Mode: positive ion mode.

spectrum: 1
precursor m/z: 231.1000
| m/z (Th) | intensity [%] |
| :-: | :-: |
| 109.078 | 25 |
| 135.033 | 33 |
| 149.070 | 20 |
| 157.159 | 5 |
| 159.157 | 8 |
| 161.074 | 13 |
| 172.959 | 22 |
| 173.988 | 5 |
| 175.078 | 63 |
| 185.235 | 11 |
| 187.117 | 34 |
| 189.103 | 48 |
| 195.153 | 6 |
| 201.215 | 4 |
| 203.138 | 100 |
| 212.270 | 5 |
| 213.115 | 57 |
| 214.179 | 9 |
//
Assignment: Ion formula probably C14H15O3+. This scan alone may not settle the call. Much of the strong signal is not assigned to this ion. tR 438 s.

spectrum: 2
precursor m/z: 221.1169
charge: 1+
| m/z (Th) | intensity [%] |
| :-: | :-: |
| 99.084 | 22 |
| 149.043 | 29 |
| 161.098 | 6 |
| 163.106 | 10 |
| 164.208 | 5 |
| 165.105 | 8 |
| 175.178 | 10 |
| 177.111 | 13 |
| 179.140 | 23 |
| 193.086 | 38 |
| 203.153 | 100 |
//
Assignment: The ion is C13H17O3+. This scan alone may not settle the call. Much of the strong signal is not assigned to this ion. tR 443 s.

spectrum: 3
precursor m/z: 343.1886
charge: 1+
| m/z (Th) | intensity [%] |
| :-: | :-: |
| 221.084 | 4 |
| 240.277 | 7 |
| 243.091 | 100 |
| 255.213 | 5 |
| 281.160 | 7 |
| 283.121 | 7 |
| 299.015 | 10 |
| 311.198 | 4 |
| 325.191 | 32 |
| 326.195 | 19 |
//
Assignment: Ion formula probably C14H32O7P+. This scan alone may not settle the call. Much of the strong signal is not assigned to this ion. tR 446 s.

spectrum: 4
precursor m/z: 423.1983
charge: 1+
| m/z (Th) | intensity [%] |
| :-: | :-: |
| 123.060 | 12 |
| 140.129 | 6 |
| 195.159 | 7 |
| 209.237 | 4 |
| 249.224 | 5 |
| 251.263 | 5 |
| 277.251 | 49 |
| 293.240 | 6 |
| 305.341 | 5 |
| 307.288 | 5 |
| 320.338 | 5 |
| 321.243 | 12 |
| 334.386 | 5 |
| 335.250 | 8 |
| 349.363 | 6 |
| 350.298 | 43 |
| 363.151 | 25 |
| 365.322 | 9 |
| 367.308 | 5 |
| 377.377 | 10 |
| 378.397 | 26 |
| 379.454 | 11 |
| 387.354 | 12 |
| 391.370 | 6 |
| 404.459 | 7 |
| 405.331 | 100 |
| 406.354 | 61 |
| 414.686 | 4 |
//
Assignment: The ion is C20H32NaO8+. This ion alone may not settle the call. tR 454 s.

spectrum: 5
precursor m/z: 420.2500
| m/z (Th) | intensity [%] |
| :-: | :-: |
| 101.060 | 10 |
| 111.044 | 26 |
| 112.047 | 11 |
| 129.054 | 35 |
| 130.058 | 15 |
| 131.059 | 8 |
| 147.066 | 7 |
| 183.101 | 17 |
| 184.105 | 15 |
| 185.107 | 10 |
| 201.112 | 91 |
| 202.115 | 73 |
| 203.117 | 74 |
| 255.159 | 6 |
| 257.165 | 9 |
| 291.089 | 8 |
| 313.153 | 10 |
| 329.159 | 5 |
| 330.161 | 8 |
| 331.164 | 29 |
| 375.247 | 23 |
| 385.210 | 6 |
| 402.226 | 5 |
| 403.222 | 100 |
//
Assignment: By mass alone: 129.054 C6H9O3+, 111.044 C6H7O2+, 101.060 C5H9O2+. Formula candidates: C22H34N3O5+ 0.23. tR 458 s.

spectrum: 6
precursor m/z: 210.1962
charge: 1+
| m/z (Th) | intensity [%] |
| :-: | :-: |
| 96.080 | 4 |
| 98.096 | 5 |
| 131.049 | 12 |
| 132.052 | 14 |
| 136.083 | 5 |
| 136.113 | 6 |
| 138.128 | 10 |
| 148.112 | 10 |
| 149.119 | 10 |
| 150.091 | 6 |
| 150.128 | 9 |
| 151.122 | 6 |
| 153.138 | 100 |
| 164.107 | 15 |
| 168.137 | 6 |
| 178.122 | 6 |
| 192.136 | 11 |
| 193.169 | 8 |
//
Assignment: Ion C12H24N3+, likely [M+H]+ of C12H23N3; structure open. Estimated probability 0.80. tR 466 s.
Peak assignments: 96.080 C6H10N+; 98.096 C6H12N+; 136.113 C9H14N+ (loss of C3H10N2); 138.128 C9H16N+ (loss of C3H8N2); 149.119 C10H15N+•; 150.128 C10H16N+ (loss of C2H8N2); 151.122 C9H15N2+ (loss of C3H9N); 153.138 C9H17N2+ (loss of C3H7N); 193.169 C12H21N2+ (loss of NH3)

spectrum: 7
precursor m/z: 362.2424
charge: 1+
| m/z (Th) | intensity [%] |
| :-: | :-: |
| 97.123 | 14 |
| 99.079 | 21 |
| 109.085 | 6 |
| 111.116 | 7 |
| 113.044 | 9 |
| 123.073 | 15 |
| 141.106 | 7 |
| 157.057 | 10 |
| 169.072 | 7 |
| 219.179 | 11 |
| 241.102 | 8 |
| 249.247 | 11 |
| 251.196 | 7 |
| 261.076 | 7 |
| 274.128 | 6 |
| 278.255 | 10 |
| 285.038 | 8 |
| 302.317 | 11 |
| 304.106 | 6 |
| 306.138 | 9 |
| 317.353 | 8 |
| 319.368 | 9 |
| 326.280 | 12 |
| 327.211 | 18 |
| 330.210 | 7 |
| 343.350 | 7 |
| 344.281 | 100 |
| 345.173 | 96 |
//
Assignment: Unknown. tR 470 s.

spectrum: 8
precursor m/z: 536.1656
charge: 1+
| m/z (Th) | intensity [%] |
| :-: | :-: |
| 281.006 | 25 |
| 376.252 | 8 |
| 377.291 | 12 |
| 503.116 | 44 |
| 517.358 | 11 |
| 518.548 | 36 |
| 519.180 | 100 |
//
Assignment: Likely siloxane background ion. This scan alone may not settle the call. Estimated probability 0.93. tR 480 s.

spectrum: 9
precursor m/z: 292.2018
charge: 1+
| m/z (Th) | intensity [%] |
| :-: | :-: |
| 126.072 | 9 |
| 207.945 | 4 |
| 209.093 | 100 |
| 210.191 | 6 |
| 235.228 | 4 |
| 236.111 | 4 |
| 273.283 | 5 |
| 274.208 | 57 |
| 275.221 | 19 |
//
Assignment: The ion is C16H26N3O2+. This scan alone may not settle the call. Much of the strong signal is not assigned to this ion. tR 490 s.

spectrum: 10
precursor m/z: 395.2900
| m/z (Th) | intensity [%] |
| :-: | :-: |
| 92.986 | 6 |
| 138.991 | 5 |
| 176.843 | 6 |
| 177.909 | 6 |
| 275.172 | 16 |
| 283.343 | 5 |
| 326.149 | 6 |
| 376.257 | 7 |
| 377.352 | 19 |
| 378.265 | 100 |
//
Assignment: Ion formula probably C22H39N2O4+. Estimated probability 0.74. tR 491 s.
Peak assignments: 378.265 C22H36NO4+ (loss of NH3)

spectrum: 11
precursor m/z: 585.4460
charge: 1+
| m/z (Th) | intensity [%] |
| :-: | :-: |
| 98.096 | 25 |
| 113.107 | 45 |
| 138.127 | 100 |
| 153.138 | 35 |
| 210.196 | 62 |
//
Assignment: By mass alone: 153.138 C9H17N2+, 138.127 C9H16N+, 113.107 C6H13N2+, 98.096 C6H12N+. tR 503 s.

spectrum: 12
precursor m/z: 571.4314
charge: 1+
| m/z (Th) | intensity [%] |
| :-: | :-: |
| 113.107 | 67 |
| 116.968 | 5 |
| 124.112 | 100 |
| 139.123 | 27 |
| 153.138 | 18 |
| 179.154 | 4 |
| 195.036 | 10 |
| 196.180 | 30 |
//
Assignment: By mass alone: 153.138 C9H17N2+, 139.123 C8H15N2+, 124.112 C8H14N+, 113.107 C6H13N2+. tR 504 s.

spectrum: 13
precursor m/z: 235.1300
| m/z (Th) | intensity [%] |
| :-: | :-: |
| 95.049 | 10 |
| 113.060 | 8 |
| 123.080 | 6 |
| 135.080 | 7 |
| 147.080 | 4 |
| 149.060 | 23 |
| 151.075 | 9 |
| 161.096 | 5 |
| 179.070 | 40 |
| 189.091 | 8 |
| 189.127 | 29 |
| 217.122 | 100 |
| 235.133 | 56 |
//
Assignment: Ion C14H19O3+, likely [M+H]+ of C14H18O3; structure open. Estimated probability 0.83. tR 526 s.
Peak assignments: 95.049 C6H7O+; 113.060 C6H9O2+; 123.080 C8H11O+; 135.080 C9H11O+; 147.080 C10H11O+ (loss of C4H8O2); 149.060 C9H9O2+ (loss of C5H10O); 151.075 C9H11O2+ (loss of C5H8O); 161.096 C11H13O+ (loss of C3H6O2); 179.070 C10H11O3+ (loss of C4H8); 189.091 C12H13O2+ (loss of C2H6O); 189.127 C13H17O+ (loss of CH2O2); 217.122 C14H17O2+ (loss of H2O); 235.133 precursor

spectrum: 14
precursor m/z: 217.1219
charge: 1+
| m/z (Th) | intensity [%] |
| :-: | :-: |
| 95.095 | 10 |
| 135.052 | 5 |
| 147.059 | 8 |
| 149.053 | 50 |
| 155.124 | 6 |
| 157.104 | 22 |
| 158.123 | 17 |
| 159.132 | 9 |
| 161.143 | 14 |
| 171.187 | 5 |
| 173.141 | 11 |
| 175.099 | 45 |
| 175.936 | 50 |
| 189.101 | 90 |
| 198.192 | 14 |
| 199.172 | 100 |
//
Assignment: Ion formula probably C14H17O2+. This ion alone may not settle the call. Much of the strong signal is not assigned to this ion. tR 529 s.

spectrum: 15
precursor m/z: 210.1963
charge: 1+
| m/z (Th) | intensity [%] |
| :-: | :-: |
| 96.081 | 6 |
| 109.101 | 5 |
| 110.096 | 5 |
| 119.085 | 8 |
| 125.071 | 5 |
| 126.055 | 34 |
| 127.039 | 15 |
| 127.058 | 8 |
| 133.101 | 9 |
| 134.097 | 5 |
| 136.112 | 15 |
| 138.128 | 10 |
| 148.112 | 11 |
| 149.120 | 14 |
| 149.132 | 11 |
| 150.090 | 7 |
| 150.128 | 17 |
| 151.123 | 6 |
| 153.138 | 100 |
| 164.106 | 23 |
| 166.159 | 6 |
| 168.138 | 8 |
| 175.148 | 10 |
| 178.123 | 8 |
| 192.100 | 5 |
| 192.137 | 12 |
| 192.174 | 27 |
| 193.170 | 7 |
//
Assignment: Ion C12H24N3+, likely [M+H]+ of C12H23N3; structure open. Estimated probability 0.76. tR 534 s.
Peak assignments: 96.081 C6H10N+; 109.101 C8H13+; 110.096 C7H12N+; 136.112 C9H14N+ (loss of C3H10N2); 138.128 C9H16N+ (loss of C3H8N2); 149.120 C10H15N+•; 149.132 C11H17+ (loss of CH7N3); 150.128 C10H16N+ (loss of C2H8N2); 151.123 C9H15N2+ (loss of C3H9N); 153.138 C9H17N2+ (loss of C3H7N); 166.159 C11H20N+ (loss of CH4N2); 193.170 C12H21N2+ (loss of NH3)
Ranked candidates for C12H23N3 [M+H]+: CC12CN3CC(C)(CN(C1)C3(C)C)C2N, p=18%; something else, p=82%

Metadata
Sample origin: Homo sapiens
MS platform: LTQ Orbitrap Velos
Run details: time: 0 h; material: primary human airway epithelial cells; extract: MPLEx chloroform/methanol, organic phase; method: lipidomics, positive mode, LTQ Orbitrap Velos, HSS T3 column; treatment: icMERS-CoV infection
Project: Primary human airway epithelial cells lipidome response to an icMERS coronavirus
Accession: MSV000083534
